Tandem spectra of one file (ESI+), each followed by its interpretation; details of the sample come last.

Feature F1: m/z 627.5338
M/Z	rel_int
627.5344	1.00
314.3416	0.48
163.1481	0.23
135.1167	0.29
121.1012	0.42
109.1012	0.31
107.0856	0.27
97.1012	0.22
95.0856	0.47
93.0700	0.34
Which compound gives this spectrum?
Tentative composition C41H71O4+. (p = 0.82). Retention 2916 s.
Assigned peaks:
627.5344 precursor
163.1481 C12H19+
135.1167 C10H15+
121.1012 C9H13+
109.1012 C8H13+
107.0856 C8H11+
97.1012 C7H13+
95.0856 C7H11+
93.0700 C7H9+

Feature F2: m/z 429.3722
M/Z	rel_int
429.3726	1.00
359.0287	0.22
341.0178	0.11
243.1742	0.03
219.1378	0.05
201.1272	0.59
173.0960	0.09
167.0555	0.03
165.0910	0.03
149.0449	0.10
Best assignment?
Reads as siloxane background ion. (p = 0.95). Retention 2966 s.

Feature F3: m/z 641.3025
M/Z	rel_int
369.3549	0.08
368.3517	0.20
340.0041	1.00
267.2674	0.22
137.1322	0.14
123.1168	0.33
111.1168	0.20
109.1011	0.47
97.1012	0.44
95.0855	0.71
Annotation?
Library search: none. Formula: undetermined. Small ions: 137.1322 C10H17+, 123.1168 C9H15+, 111.1168 C8H15+, 109.1011 C8H13+, 97.1012 C7H13+, 95.0855 C7H11+. Retention 3157 s.

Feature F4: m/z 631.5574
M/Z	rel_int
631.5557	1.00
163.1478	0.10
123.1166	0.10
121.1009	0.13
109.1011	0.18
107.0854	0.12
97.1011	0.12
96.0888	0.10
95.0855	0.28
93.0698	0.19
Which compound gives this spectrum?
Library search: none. Tentative formulas, best first: C41H76O2P+ 0.78. The first would be C41H75O2P as [M+H]+. Small ions: 163.1478 C12H19+, 123.1166 C9H15+, 121.1009 C9H13+, 109.1011 C8H13+, 107.0854 C8H11+, 97.1011 C7H13+, 95.0855 C7H11+, 93.0698 C7H9+. Retention 3100 s.

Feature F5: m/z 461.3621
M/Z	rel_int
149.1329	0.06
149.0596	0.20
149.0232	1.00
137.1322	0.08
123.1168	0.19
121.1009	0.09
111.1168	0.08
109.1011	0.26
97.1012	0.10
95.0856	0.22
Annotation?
Ion C29H49O4+, likely [M+H]+ of C29H48O4; structure open. Class: Benzene and substituted derivatives. (p = 0.85). Retention 3100 s.
Ranked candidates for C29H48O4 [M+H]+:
1-O-decyl 2-O-undecyl benzene-1,2-dicarboxylate, CCCCCCCCCCCOC(=O)c1ccccc1C(=O)OCCCCCCCCCC: 19%
2-henicosoxycarbonylbenzoic acid, CCCCCCCCCCCCCCCCCCCCCOC(=O)c1ccccc1C(=O)O: 7%
1-O-decyl 2-O-(9-methyldecyl) benzene-1,2-dicarboxylate, CCCCCCCCCCOC(=O)c1ccccc1C(=O)OCCCCCCCCC(C)C: 3%
other: 71%
Assigned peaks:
149.1329 C11H17+
149.0596 C9H9O2+
149.0232 C8H5O3+
137.1322 C10H17+
123.1168 C9H15+
121.1009 C9H13+
111.1168 C8H15+
109.1011 C8H13+
97.1012 C7H13+
95.0856 C7H11+

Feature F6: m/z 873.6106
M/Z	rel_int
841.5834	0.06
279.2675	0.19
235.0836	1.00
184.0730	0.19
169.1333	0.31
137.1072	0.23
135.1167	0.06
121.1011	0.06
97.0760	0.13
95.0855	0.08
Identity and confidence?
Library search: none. Formula: undetermined. Small ions: 137.1072 C8H13N2+, 135.1167 C10H15+, 121.1011 C9H13+, 97.0760 C5H9N2+, 95.0855 C7H11+. Retention 3023 s.

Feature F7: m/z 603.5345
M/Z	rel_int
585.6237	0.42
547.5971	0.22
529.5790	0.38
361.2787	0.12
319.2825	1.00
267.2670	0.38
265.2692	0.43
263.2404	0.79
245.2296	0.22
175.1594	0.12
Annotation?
The ion is C39H71O4+. Retention 3026 s.

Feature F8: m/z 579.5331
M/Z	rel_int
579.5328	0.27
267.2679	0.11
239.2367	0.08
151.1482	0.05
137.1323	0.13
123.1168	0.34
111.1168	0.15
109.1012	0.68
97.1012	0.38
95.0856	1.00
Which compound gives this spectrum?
Tentative composition C37H71O4+. Retention 3142 s.
Assigned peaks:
579.5328 precursor
267.2679 C18H35O+
239.2367 C16H31O+
151.1482 C11H19+
137.1323 C10H17+
123.1168 C9H15+
111.1168 C8H15+
109.1012 C8H13+
97.1012 C7H13+
95.0856 C7H11+

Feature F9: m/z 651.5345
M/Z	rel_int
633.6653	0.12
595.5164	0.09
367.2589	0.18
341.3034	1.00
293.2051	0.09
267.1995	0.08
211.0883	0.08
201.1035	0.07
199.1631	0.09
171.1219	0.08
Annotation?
Ion C43H71O4+, likely [M+H-H2O]+ of C43H72O5; structure open. Class: Glycerolipids. This scan alone may not settle the call. (p = 0.88). Retention 2971 s.
Assigned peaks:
341.3034 C21H41O3+

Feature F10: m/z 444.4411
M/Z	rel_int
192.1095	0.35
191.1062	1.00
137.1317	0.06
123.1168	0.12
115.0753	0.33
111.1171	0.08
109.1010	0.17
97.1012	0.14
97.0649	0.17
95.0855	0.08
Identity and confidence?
Tentative composition C27H58NO3+. This scan alone may not settle the call. Retention 2905 s.

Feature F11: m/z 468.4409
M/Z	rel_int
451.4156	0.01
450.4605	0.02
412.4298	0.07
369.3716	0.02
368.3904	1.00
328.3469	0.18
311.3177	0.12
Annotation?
Tentative composition C29H58NO3+. (p = 0.51). Retention 3057 s.
Assigned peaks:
368.3904 C24H50NO+

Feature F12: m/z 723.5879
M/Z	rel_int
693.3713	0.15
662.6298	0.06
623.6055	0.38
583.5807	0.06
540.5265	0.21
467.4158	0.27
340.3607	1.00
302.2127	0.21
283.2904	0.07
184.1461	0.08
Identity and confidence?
Tentative composition C42H79N2O7+. This scan alone may not settle the call. Retention 3069 s.

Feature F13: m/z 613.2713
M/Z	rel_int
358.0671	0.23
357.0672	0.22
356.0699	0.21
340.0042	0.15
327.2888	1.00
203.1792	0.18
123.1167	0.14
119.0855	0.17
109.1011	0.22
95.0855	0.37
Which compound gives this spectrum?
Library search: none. Formula: undetermined. Small ions: 123.1167 C9H15+, 119.0855 C9H11+, 109.1011 C8H13+, 95.0855 C7H11+. Retention 2909 s.

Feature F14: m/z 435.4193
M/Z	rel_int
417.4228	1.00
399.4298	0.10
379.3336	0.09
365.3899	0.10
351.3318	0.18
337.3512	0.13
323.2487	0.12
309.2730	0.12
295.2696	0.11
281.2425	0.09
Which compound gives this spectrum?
The ion is C29H55O2+. This scan alone may not settle the call. Some main peaks are unassigned, so the spectrum may be mixed. Retention 3113 s.

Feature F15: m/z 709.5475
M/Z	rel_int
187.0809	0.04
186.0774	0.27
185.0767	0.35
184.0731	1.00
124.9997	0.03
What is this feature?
A weak lead: PC 29:0, C37H74NO8P, [M+NH4]+. This scan alone may not settle the call. (p = 0.62). Retention 3080 s.
Assigned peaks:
184.0731 C5H15NO4P+

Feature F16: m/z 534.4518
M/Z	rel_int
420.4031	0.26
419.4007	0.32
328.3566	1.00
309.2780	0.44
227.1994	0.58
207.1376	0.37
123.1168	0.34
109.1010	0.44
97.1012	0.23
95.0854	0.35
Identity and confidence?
Tentative composition C33H60NO4+. This scan alone may not settle the call. (p = 0.68). Retention 2860 s.
Assigned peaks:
328.3566 C21H46NO+
309.2780 C20H37O2+
227.1994 C14H27O2+
207.1376 C13H19O2+
123.1168 C9H15+
109.1010 C8H13+
97.1012 C7H13+
95.0854 C7H11+

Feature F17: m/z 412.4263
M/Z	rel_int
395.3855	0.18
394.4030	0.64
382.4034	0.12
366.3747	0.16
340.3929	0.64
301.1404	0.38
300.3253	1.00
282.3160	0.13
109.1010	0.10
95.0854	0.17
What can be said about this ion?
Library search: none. Formula: undetermined. Small ions: 109.1010 C8H13+, 95.0854 C7H11+. Retention 3090 s.

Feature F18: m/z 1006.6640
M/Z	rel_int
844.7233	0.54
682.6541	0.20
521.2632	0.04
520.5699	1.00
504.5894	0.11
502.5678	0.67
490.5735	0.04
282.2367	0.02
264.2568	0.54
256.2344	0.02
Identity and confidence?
Tentative composition C52H96NO17+. This scan alone may not settle the call. Some main peaks are unassigned, so the spectrum may be mixed. Retention 2966 s.

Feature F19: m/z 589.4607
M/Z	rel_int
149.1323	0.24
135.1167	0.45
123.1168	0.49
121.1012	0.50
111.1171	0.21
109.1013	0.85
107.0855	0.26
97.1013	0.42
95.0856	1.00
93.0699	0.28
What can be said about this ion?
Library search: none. Tentative formulas, best first: C40H61O3+ 0.41. Small ions: 149.1323 C11H17+, 135.1167 C10H15+, 123.1168 C9H15+, 121.1012 C9H13+, 111.1171 C8H15+, 109.1013 C8H13+, 107.0855 C8H11+, 97.1013 C7H13+, 95.0856 C7H11+, 93.0699 C7H9+. Retention 2936 s.

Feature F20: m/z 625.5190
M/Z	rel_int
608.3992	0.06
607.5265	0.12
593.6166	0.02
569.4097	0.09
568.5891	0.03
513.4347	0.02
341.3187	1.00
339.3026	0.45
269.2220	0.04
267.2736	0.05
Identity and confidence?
Tentative composition C41H69O4+. Retention 2907 s.
Assigned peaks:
341.3187 C25H41+
339.3026 C25H39+

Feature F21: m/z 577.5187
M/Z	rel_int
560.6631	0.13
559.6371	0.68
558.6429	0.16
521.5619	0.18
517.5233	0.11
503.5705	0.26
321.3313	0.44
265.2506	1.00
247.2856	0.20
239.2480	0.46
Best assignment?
The ion is C37H69O4+. Retention 2911 s.

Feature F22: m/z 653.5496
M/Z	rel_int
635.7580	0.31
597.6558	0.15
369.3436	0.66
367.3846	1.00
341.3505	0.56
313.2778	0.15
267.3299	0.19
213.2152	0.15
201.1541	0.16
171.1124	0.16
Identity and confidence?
The ion is C43H73O4+. This scan alone may not settle the call. Some main peaks are unassigned, so the spectrum may be mixed. Retention 3030 s.

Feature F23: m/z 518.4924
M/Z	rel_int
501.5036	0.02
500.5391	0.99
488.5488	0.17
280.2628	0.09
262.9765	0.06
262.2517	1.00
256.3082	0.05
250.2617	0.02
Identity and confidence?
Tentative composition C34H64NO2+. Some main peaks are unassigned, so the spectrum may be mixed. Retention 3185 s.

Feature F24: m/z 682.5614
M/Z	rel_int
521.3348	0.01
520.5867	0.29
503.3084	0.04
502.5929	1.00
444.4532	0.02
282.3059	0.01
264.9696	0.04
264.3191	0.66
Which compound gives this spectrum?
The ion is C40H76NO7+. This scan alone may not settle the call. Some main peaks are unassigned, so the spectrum may be mixed. Retention 3136 s.

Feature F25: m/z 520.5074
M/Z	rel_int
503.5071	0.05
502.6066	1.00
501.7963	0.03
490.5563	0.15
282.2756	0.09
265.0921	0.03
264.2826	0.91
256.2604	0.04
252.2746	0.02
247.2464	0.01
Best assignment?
The ion is C34H66NO2+. This scan alone may not settle the call. Some main peaks are unassigned, so the spectrum may be mixed. Retention 3142 s.

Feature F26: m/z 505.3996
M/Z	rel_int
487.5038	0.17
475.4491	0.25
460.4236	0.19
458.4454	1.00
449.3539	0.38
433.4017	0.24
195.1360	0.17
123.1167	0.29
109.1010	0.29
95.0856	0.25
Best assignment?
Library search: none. Formula: undetermined. Small ions: 123.1167 C9H15+, 109.1010 C8H13+, 95.0856 C7H11+. Retention 3064 s.

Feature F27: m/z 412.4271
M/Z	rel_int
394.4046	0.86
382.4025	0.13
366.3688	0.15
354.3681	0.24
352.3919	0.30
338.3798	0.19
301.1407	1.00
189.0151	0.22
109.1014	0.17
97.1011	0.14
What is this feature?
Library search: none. Formula: undetermined. Small ions: 109.1014 C8H13+, 97.1011 C7H13+. Retention 2883 s.

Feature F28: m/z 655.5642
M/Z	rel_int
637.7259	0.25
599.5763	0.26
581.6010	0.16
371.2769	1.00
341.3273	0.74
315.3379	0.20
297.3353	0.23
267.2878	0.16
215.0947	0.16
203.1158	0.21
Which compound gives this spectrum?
The ion is C43H75O4+. This scan alone may not settle the call. Retention 3170 s.

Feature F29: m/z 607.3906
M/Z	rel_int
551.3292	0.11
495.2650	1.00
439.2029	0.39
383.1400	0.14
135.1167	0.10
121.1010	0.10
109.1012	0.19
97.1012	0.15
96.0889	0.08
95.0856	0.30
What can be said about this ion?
Ion C38H56O4P+, likely [M+H]+ of C38H55O4P; structure open. (p = 0.80). Retention 3225 s.
Ranked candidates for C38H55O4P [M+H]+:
CC(C)(C)c1ccc(OP(=O)(Oc2ccc(C(C)(C)C)cc2C(C)(C)C)Oc2ccc(C(C)(C)C)cc2C(C)(C)C)cc1 (in silico): 15%
(2-tert-butylphenyl) bis(2,4-ditert-butylphenyl) phosphate, CC(C)(C)c1ccc(OP(=O)(Oc2ccccc2C(C)(C)C)Oc2ccc(C(C)(C)C)cc2C(C)(C)C)c(C(C)(C)C)c1: 6%
other: 79%
Assigned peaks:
551.3292 C34H48O4P+ (C4H8 lost)
495.2650 C30H40O4P+
439.2029 C26H32O4P+
383.1400 C22H24O4P+
135.1167 C10H15+
121.1010 C9H13+
109.1012 C8H13+
97.1012 C7H13+
95.0856 C7H11+

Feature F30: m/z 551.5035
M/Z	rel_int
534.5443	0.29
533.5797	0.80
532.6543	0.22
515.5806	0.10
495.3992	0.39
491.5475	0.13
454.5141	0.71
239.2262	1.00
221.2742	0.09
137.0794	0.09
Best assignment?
The ion is C35H67O4+. This scan alone may not settle the call. Retention 2895 s.

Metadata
Organism: Homo sapiens
Mass spectrometer: LTQ Orbitrap Velos
Sample metadata: material: primary lung fibroblasts; method: lipidomics LC-MS/MS, HSST3 column, positive mode; treatment: icMERS-CoV infection; time: 36 h
Study: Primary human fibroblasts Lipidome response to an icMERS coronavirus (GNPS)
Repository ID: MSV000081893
